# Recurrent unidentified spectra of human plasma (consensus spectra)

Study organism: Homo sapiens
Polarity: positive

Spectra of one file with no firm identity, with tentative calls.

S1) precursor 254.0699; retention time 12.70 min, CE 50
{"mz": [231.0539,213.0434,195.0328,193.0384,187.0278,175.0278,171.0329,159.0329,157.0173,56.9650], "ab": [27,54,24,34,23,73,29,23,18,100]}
Reads as calcium adduct ion (CaC10H16NO4+).

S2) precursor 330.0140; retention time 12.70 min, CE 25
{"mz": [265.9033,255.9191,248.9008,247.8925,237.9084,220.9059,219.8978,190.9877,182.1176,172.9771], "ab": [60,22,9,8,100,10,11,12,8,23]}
Likely inorganic or metal-containing ion.

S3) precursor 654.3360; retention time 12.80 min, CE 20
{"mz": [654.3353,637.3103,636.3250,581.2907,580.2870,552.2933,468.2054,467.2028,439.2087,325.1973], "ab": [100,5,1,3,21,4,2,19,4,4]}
Likely formula C31H43N9O7 ([M+H]+, ion C31H44N9O7+). This scan alone may not settle the call.
Fragment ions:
  m/z 439.2087 C22H27N6O4+
  m/z 467.2028 C23H27N6O5+
  m/z 552.2933 C28H38N7O5+
  m/z 580.2870 C29H38N7O6+ (loss of C2H6N2O)
  m/z 636.3250 C31H42N9O6+ (loss of H2O)
  m/z 637.3103 C31H41N8O7+ (loss of NH3)
  m/z 654.3353 C31H44N9O7+ precursor
Possible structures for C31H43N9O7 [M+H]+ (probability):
  0.10 CC(C)CC(NC(=O)C(Cc1cnc[nH]1)NC(=O)C(Cc1ccccc1)NC(=O)C(C)NC(=O)C1CCC(=O)N1)C(=O)NCC(N)=O (in silico)
  0.03 CCC(C)C(NC(=O)C(Cc1cnc[nH]1)NC(=O)C(Cc1ccccc1)NC(=O)C(C)NC(=O)C1CCC(=O)N1)C(=O)NCC(N)=O (in silico)
  0.87 not listed

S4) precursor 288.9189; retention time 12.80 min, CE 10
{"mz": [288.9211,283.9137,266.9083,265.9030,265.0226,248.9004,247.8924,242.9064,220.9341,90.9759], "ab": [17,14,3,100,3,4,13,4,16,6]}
Likely inorganic or metal-containing ion.

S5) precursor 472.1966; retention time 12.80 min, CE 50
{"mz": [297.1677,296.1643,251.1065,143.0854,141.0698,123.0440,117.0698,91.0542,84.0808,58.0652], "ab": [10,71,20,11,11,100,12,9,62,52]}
Likely formula C25H29NO8 ([M+H]+, ion C25H30NO8+).
Fragment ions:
  m/z 58.0652 C3H8N+
  m/z 84.0808 C5H10N+
  m/z 91.0542 C7H7+
  m/z 117.0698 C9H9+
  m/z 123.0440 C7H7O2+
  m/z 141.0698 C11H9+
  m/z 143.0854 C11H11+
  m/z 251.1065 C17H15O2+
  m/z 296.1643 C19H22NO2+
Possible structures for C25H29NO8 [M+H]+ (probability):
  0.29 CN(C)CCC=C1c2ccccc2COc2cc(OC3OC(C(=O)O)C(O)C(O)C3O)ccc21
  0.24 CN(C)CCC=C1c2ccccc2COc2ccc(OC3OC(C(=O)O)C(O)C(O)C3O)cc21
  0.09 CN(C)CCC=C1c2cc(OC3OC(C(=O)O)C(O)C(O)C3O)ccc2COc2ccccc21
  0.04 CN(C)CCC=C1c2ccc(OC3OC(C(=O)O)C(O)C(O)C3O)cc2COc2ccccc21
  0.34 not listed

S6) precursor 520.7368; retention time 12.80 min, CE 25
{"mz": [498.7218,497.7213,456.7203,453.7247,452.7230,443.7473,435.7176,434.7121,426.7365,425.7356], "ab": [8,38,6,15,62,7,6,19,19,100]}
Likely inorganic or metal-containing ion.

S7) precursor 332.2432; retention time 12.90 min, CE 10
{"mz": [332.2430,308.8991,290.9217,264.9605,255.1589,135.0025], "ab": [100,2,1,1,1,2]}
Ion formula C17H34NO5+; adduct and structure open. This scan alone may not settle the call.

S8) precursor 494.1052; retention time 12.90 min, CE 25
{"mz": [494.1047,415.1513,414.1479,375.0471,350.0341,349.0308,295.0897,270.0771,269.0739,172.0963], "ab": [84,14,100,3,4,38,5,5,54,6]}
Likely formula C21H23N3O7S2 ([M+H]+, ion C21H24N3O7S2+).
Fragment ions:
  m/z 172.0963 C8H14NO3+
  m/z 269.0739 C15H13N2OS+
  m/z 295.0897 C17H15N2OS+
  m/z 349.0308 C15H13N2O4S2+
  m/z 414.1479 C21H24N3O4S+ (loss of SO3)
  m/z 494.1047 C21H24N3O7S2+ precursor

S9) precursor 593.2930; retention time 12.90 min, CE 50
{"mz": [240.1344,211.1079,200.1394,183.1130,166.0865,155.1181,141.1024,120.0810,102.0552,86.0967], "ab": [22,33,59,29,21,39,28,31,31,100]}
Ion formula C27H41N6O9+; adduct and structure open. This scan alone may not settle the call.
Fragment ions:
  m/z 86.0967 C5H12N+
  m/z 102.0552 C4H8NO2+
  m/z 120.0810 C8H10N+
  m/z 141.1024 C7H13N2O+
  m/z 155.1181 C8H15N2O+
  m/z 166.0865 C9H12NO2+
  m/z 183.1130 C9H15N2O2+
  m/z 200.1394 C9H18N3O2+
  m/z 211.1079 C10H15N2O3+
  m/z 240.1344 C11H18N3O3+

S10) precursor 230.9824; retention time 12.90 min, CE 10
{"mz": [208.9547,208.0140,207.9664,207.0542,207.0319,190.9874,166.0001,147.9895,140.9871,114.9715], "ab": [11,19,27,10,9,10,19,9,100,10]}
Likely inorganic or metal-containing ion.

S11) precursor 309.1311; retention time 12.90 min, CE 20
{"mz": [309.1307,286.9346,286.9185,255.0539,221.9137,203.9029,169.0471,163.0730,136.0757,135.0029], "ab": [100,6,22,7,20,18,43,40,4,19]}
Tentative composition C14H22NaO6+.

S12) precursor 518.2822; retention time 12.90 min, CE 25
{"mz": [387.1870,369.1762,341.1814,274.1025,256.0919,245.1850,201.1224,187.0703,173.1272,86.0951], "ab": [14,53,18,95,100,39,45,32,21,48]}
Tentative composition C22H40N5O9+.
Fragment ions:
  m/z 187.0703 C5H9N5O3+•
  m/z 256.0919 C10H14N3O5+
  m/z 274.1025 C10H16N3O6+
  m/z 369.1762 C16H25N4O6+
  m/z 387.1870 C16H27N4O7+

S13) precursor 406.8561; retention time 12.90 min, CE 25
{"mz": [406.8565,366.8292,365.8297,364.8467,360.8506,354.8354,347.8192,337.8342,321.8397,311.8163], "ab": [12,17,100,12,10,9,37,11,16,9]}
Likely inorganic or metal-containing ion.

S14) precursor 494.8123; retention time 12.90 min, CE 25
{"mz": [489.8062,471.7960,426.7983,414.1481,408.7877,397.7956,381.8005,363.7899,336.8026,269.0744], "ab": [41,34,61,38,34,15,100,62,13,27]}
Likely inorganic or metal-containing ion.

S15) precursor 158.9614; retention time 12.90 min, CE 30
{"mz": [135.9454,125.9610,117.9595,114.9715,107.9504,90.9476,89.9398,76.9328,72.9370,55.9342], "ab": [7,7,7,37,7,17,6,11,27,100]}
Likely inorganic or metal-containing ion.

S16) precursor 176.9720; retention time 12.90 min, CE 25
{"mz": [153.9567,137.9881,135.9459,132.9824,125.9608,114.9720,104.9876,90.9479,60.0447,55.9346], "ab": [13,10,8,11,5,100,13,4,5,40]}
Likely inorganic or metal-containing ion.

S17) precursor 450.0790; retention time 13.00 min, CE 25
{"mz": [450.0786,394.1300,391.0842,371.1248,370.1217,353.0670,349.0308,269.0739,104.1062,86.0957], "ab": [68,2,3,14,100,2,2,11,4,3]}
Likely formula C19H19N3O6S2 ([M+H]+, ion C19H20N3O6S2+). Class: Benzothiazepines.
Fragment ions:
  m/z 269.0739 C15H13N2OS+
  m/z 370.1217 C19H20N3O3S+ (loss of SO3)
  m/z 450.0786 C19H20N3O6S2+ precursor

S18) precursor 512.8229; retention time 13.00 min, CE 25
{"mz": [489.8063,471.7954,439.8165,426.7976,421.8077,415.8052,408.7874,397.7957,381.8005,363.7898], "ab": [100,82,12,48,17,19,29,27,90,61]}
Likely inorganic or metal-containing ion.

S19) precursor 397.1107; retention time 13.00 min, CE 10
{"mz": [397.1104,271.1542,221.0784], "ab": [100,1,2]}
Likely formula C16H22O10 ([M+Na]+, ion C16H22NaO10+).
Fragment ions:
  m/z 221.0784 C10H14NaO4+
  m/z 397.1104 C16H22NaO10+ precursor

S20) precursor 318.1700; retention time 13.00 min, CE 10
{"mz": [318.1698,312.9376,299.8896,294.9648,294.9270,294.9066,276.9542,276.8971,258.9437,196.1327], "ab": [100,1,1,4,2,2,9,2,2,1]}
Tentative composition C18H24NO4+. This scan alone may not settle the call.

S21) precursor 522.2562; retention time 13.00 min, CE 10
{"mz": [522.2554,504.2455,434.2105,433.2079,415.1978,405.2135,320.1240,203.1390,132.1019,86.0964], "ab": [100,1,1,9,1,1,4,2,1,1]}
Tentative composition C24H36N5O8+.
Fragment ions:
  m/z 86.0964 C5H12N+
  m/z 132.1019 C6H14NO2+
  m/z 203.1390 C9H19N2O3+
  m/z 320.1240 C15H18N3O5+
  m/z 405.2135 C20H29N4O5+
  m/z 415.1978 C21H27N4O5+
  m/z 433.2079 C21H29N4O6+ (loss of C3H7NO2)
  m/z 504.2455 C24H34N5O7+ (loss of H2O)
  m/z 522.2554 C24H36N5O8+ precursor

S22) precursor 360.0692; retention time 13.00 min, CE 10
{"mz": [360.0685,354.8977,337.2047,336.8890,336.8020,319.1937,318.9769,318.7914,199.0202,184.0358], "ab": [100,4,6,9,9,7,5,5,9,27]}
Likely inorganic or metal-containing ion.

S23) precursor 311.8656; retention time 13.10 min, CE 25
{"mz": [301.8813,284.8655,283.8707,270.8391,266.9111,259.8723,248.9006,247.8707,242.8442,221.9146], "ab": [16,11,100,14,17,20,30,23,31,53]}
Likely inorganic or metal-containing ion.

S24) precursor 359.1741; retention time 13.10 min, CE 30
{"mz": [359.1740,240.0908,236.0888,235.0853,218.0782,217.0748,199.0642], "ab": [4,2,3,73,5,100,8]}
Likely metal adduct ion.

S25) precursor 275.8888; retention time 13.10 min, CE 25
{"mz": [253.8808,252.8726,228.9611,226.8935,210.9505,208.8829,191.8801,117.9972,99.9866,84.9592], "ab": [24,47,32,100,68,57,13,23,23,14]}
Likely inorganic or metal-containing ion.

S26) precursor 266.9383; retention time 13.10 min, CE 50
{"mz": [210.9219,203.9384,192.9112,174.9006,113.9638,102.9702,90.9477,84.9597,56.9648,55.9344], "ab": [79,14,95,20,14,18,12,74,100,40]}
Likely inorganic or metal-containing ion.

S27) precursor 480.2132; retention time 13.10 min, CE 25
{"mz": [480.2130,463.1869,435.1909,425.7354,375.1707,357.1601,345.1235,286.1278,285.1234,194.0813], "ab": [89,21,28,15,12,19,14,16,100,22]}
Likely formula C26H29N3O6 ([M+H]+, ion C26H30N3O6+).
Fragment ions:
  m/z 194.0813 C10H12NO3+
  m/z 285.1234 C16H17N2O3+
  m/z 345.1235 C21H17N2O3+
  m/z 357.1601 C23H21N2O2+
  m/z 375.1707 C23H23N2O3+
  m/z 435.1909 C25H27N2O5+ (loss of CH3NO)
  m/z 463.1869 C26H27N2O6+ (loss of NH3)
  m/z 480.2130 C26H30N3O6+ precursor
Possible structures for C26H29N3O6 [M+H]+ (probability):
  0.10 C=CC1=C(C)C(=Cc2[nH]c(Cc3[nH]c(C=O)c(C)c3CCC(=O)O)c(CCC(=O)O)c2C)NC1=O
  0.09 C=CC1=C(C)C(=O)NC1=Cc1[nH]c(Cc2[nH]c(C=O)c(C)c2CCC(=O)O)c(CCC(=O)O)c1C
  0.81 not listed

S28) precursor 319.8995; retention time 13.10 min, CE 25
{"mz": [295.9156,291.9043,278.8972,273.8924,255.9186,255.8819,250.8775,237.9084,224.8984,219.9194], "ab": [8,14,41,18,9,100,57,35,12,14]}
Likely inorganic or metal-containing ion.

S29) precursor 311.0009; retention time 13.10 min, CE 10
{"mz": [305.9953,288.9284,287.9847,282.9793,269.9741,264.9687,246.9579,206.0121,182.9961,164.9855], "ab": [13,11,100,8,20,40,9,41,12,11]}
Likely inorganic or metal-containing ion.

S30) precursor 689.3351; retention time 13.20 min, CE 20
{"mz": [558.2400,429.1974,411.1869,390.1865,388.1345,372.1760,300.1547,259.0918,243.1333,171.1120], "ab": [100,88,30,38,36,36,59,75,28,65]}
Likely formula C29H48N6O13 ([M+H]+, ion C29H49N6O13+). This scan alone may not settle the call.
Fragment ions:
  m/z 171.1120 C8H15N2O2+
  m/z 243.1333 C11H19N2O4+
  m/z 259.0918 C10H15N2O6+
  m/z 300.1547 C13H22N3O5+
  m/z 372.1760 C16H26N3O7+
  m/z 388.1345 C15H22N3O9+
  m/z 390.1865 C16H28N3O8+
  m/z 558.2400 C23H36N5O11+

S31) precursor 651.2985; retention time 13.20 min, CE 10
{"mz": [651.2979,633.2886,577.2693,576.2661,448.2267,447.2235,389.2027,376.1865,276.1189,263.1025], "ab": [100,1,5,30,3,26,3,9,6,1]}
Likely formula C29H42N6O11 ([M+H]+, ion C29H43N6O11+). This scan alone may not settle the call.
Fragment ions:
  m/z 276.1189 C10H18N3O6+
  m/z 376.1865 C19H26N3O5+
  m/z 576.2661 C27H38N5O9+ (loss of C2H5NO2)
  m/z 633.2886 C29H41N6O10+ (loss of H2O)
  m/z 651.2979 C29H43N6O11+ precursor
Possible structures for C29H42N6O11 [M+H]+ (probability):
  0.12 CC(C)CC(NC(=O)C(Cc1ccccc1)NC(=O)C(N)CC(=O)O)C(=O)NC(C)C(=O)NC(CCC(=O)O)C(=O)NCC(=O)O (in silico)
  0.88 not listed

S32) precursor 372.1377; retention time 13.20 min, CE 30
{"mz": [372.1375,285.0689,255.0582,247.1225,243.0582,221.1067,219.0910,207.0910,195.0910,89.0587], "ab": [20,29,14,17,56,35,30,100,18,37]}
Likely formula C19H21N3O3S ([M+H]+, ion C19H22N3O3S+).
Fragment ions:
  m/z 195.0910 C13H11N2+
  m/z 207.0910 C14H11N2+
  m/z 219.0910 C15H11N2+
  m/z 221.1067 C15H13N2+
  m/z 243.0582 C13H11N2OS+
  m/z 247.1225 C17H15N2+
  m/z 255.0582 C14H11N2OS+
  m/z 285.0689 C15H13N2O2S+ (loss of C4H9NO)
  m/z 372.1375 C19H22N3O3S+ precursor
Possible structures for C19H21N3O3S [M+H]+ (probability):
  0.22 O=S1c2ccccc2N=C(N2CC[N+]([O-])(CCO)CC2)c2ccccc21 (in silico)
  0.78 not listed

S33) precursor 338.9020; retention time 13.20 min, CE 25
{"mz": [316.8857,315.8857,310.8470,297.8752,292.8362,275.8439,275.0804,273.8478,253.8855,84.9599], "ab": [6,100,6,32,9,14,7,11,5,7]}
Likely inorganic or metal-containing ion.

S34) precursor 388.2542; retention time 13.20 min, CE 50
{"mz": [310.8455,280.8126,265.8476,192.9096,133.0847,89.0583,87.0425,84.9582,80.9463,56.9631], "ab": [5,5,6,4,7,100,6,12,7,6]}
Tentative composition C16H38NO9+.
